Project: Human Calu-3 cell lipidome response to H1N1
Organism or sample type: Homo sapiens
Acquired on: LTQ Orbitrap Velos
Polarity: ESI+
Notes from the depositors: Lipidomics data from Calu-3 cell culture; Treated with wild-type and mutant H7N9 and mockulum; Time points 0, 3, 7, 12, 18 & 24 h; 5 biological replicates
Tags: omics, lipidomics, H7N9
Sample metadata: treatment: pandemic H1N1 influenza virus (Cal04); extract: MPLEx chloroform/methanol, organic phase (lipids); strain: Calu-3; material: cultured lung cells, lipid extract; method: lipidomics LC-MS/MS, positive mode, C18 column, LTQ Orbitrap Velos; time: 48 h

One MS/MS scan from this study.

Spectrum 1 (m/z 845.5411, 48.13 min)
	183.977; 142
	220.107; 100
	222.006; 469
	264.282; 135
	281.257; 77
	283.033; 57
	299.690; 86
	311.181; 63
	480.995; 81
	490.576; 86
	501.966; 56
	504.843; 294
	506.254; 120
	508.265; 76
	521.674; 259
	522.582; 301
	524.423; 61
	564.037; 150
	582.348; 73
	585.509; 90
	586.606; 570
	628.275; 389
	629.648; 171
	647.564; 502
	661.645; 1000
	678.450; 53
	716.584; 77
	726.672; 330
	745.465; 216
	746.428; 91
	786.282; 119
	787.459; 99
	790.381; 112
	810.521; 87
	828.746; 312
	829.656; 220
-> Tentative composition C48H77O12+. Some main peaks are unassigned, so the spectrum may be mixed.
